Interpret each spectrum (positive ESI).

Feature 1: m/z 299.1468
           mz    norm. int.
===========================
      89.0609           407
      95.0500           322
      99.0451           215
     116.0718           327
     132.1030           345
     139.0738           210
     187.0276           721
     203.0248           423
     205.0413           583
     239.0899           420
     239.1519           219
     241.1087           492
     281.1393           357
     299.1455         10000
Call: Ion formula probably C13H24NaO6+. This scan alone may not settle the call. Eluted at 0.8 min.

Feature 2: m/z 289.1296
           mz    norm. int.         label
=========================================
      85.0654           489      C5H9O+
     111.0455           429
     123.0457          1388
     127.0406           402
     135.0441          1813     C8H7O2+
     139.0389          2517     C7H7O3+
     151.0408           457
     167.1089           876
     176.1184           970   C10H14N3+
     212.0707          1067  C13H10NO2+
     230.0808          6182  C13H12NO3+
     231.0879          1146 C11H11N4O2+
     271.1197           756 C14H15N4O2+
     289.1289         10000 C14H17N4O3+ (precursor)
Call: Likely formula C14H16N4O3 ([M+H]+, ion C14H17N4O3+). Eluted at 0.8 min.

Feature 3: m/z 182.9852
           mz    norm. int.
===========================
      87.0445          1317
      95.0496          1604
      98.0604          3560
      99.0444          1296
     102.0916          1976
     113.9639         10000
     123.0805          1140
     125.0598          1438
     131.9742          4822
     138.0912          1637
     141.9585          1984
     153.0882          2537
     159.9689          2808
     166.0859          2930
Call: Likely iron adduct ion: FeC5H7N2O2+. This scan alone may not settle the call. Eluted at 0.8 min.

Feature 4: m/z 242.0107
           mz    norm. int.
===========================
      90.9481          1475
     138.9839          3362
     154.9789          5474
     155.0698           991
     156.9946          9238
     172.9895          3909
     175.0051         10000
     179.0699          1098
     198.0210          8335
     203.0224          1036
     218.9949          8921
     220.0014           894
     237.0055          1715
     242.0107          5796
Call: Likely iron adduct ion: FeC8H12NO4+. Eluted at 0.8 min.

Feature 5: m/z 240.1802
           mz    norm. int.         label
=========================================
      89.0602         10000     C4H9O2+
      90.0635          1147
      95.0498           516      C6H7O+
      99.0455           489
     107.0719           695
     133.0860          4749
     134.0910           693
     139.0752           721
     151.0964           620    C6H15O4+
     177.1141           754
     194.9438           893
     195.1226          9619    C8H19O5+
     196.1292          1084
     217.9596           820
Call: [M+NH4]+ of C10H22O5, probably 3,6,9,12-Tetraoxatetradecan-1-ol, CCOCCOCCOCCOCCO. Likely class: Organooxygen compounds. This scan alone may not settle the call. Eluted at 0.7 min.
Ranked candidates for C10H22O5 [M+NH4]+: 3,6,9,12-Tetraoxatetradecan-1-ol, CCOCCOCCOCCOCCO, p=0.72 | something else, p=0.28

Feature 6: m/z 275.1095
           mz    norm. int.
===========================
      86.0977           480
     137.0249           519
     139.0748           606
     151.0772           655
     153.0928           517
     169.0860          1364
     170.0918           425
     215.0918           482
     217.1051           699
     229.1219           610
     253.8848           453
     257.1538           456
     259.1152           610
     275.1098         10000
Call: No confident match or formula. Eluted at 0.8 min.

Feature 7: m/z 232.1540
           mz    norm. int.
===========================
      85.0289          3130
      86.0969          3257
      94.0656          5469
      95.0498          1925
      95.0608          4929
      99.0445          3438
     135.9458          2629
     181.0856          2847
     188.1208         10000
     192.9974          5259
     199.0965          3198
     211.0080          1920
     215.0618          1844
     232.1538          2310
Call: Composition C11H22NO4+; not identified further. Much of the strong signal is not assigned to this ion. Eluted at 0.7 min.

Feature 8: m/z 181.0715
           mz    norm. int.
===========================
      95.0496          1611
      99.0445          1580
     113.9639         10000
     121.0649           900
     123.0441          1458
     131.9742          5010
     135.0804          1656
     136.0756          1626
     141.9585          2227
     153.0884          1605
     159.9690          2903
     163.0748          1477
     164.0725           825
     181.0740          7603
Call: Small ions: 135.0804 C9H11O+, 123.0441 C7H7O2+, 121.0649 C8H9O+. Eluted at 0.8 min.

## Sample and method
Listed for the study as a whole: Homo sapiens, environmental samples
Acquired on: Orbitrap (Q-Exactive)
Preparation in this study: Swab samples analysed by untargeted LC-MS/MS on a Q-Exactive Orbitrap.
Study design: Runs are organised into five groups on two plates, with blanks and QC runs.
Run details: material: swab
